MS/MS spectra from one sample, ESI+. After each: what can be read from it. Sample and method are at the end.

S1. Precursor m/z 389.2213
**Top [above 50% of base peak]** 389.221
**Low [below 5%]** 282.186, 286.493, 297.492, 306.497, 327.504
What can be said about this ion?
Best ion formula, uncertain: C21H25N8+. This scan alone may not settle the call. RT = 5.4 min

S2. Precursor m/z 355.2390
**Top [above 50% of base peak]** 124.077 [C7H10NO+], 159.118 [C12H15+ (loss of C10H16N2O2)], 185.133 [C14H17+ (loss of C8H14N2O2)]
**High [20-50%]** 98.061 [C5H8NO+], 157.102 [C12H13+ (loss of C10H18N2O2)]
**Mid [5-20%]** 86.061 [C4H8NO+], 112.077 [C6H10NO+], 117.071 [C9H9+], 119.087, 129.071 [C10H9+], 131.086 [C10H11+], 143.087 [C11H11+], 145.103 [C11H13+], 160.123, 186.136, 270.183, 355.239 [precursor]
**Low [below 5%]** 70.067, 96.082 [C6H10N+], 98.098, 125.079, 138.087, 141.070 [C11H9+], 144.095, 156.090, 271.191
Which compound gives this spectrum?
Best ion formula, uncertain: C22H31N2O2+. RT = 5.1 min

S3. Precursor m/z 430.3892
**Top [above 50% of base peak]** 311.295 [C20H39O2+ (loss of C5H13NO2)]
**High [20-50%]** 312.299
**Mid [5-20%]** 430.389 [precursor]
**Low [below 5%]** 313.301
Annotation?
[M]+ of C25H52NO4; a weak lead is bis(2-hydroxyethyl)-methyl-(2-octadecanoyloxyethyl)azanium, CCCCCCCCCCCCCCCCCC(=O)OCC[N+](C)(CCO)CCO or something close to it. RT = 7.4 min.
Possible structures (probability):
  62% bis(2-hydroxyethyl)-methyl-(2-octadecanoyloxyethyl)azanium, CCCCCCCCCCCCCCCCCC(=O)OCC[N+](C)(CCO)CCO as [M]+
  4% 2-(2-prop-2-enoxyethoxy)ethyl octadecanoate, C=CCOCCOCCOC(=O)CCCCCCCCCCCCCCCCC as [M+NH4]+
  3% 2-[2-[2-(methylamino)ethoxy]ethoxy]ethyl octadecanoate, CCCCCCCCCCCCCCCCCC(=O)OCCOCCOCCNC as [M+H]+
  31% none of these

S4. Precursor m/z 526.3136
**Top [above 50% of base peak]** 184.074 [C5H15NO4P+]
**High [20-50%]** 104.107 [C5H14NO+], 341.306 [C21H41O3+ (loss of C3H8NO6P)], 524.372
**Mid [5-20%]** 185.077, 342.310, 506.359
**Low [below 5%]** 88.040, 98.985, 125.001 [C2H6O4P+], 155.010 [C3H8O5P+], 173.021, 354.303, 465.235
Identity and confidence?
Tentatively the lipid LPS 18:0 (C24H48NO9P, [M+H]+). RT = 7.0 min

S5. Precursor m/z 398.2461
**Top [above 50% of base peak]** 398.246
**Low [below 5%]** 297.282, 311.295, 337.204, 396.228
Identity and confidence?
Composition C26H33NNaO+; not identified further. Another ion of the same compound would help confirm this. RT = 7.5 min

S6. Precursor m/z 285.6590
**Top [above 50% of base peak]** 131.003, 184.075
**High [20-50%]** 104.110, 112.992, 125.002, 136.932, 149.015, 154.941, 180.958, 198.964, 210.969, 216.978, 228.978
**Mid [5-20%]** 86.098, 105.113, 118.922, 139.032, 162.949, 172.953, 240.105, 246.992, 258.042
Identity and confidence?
Reads as inorganic or metal-containing ion. This scan alone may not settle the call. RT = 6.4 min

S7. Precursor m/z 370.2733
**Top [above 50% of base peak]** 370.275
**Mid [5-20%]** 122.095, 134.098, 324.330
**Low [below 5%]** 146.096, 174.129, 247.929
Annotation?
Best ion formula, uncertain: C24H36NO2+. This scan alone may not settle the call. RT = 6.9 min

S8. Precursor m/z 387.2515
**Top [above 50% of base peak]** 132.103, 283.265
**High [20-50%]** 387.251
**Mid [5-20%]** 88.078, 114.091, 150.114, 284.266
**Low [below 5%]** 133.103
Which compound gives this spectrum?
Low-mass fragments fit 150.114 C6H16NO3+. Candidate ion formulas, none certain: C19H35N2O6+ (score 0.10, explains 77%). RT = 6.7 min

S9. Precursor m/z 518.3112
**Top [above 50% of base peak]** 438.356 [C24H49NNaO4+ (loss of SO3)]
**High [20-50%]** 132.102 [C6H14NO2+], 439.358
**Mid [5-20%]** 311.296 [C20H39O2+]
**Low [below 5%]** 312.297, 398.361, 399.368, 440.365
Identity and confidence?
Ion C24H49NNaO7S+, likely [M+Na]+ of C24H49NO7S; structure open. RT = 7.6 min.
Possible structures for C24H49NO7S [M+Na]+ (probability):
  21% CCCCCCCCCCCCCCCCCC(=O)OCCN(CCO)CCOS(=O)(=O)O (in silico)
  79% none of these

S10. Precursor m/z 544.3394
**Top [above 50% of base peak]** 184.074 [C5H15NO4P+]
**High [20-50%]** 104.107 [C5H14NO+], 544.339 [precursor]
**Mid [5-20%]** 185.077, 483.251
**Low [below 5%]** 86.097, 125.000 [C2H6O4P+], 146.982, 258.111, 484.251, 526.333
What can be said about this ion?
Likely the lipid LPC 20:4 (C28H50NO7P, [M+H]+). RT = 6.3 min

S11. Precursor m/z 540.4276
**Top [above 50% of base peak]** 340.322 [C21H42NO2+]
**High [20-50%]** 341.327, 540.429 [precursor]
**Mid [5-20%]** 81.070 [C6H9+], 102.091 [C5H12NO+], 123.116, 184.074 [C9H12O4+•], 283.264 [C18H35O2+], 284.266
**Low [below 5%]** 300.296, 342.332, 538.404
Which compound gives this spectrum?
Ion C31H58NO6+, likely [M+H]+ of C31H57NO6; structure open. Class: Fatty Acyls. RT = 7.3 min.
Possible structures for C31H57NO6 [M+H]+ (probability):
  23% CCCCCCCCCCCCCCCC(=O)OCCN1C(C)(C)CC(OC(=O)CCC(=O)O)CC1(C)C (in silico)
  77% none of these

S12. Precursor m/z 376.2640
**Top [above 50% of base peak]** 119.086 [C9H11+], 145.102 [C11H13+], 159.117 [C12H15+]
**Mid [5-20%]** 86.061 [C4H8NO+], 117.070 [C9H9+], 120.089, 131.086 [C10H11+], 146.105, 160.123, 185.133 [C14H17+ (loss of C12H17NO)], 376.265 [precursor]
**Low [below 5%]** 130.077, 143.085, 157.101, 171.116
Which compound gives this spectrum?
Ion C26H34NO+, likely [M+H]+ of C26H33NO; structure open. RT = 7.5 min

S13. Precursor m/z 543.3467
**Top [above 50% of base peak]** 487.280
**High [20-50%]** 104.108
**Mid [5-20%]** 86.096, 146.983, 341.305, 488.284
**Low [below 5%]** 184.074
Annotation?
Low-mass fragments fit 104.108 C5H14NO+, 86.096 C5H12N+. Often a marker: 104.108 (choline); isomers are possible. RT = 7.1 min

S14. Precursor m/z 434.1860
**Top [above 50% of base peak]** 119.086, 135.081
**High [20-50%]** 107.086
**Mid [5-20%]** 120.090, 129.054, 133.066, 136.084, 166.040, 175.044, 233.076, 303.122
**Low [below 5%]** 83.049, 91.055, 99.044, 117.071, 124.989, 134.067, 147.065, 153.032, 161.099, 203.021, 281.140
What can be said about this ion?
Low-mass fragments fit 119.086 C9H11+, 107.086 C8H11+. RT = 5.8 min

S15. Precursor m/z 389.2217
**Top [above 50% of base peak]** 389.221 [precursor]
**Low [below 5%]** 230.116 [C12H17NNaO2+ (loss of C11H13N)], 231.125, 297.487, 317.497
What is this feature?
Best ion formula, uncertain: C23H30N2NaO2+. This scan alone may not settle the call. RT = 5.3 min

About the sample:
Sample origin: Mus musculus
Instrument: impact
Preparation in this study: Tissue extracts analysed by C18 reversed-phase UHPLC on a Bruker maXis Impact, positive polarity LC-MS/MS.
Sample: treatment: Trichomonas colonization; method: C18 RP-UHPLC positive maXis Impact; material: uterus
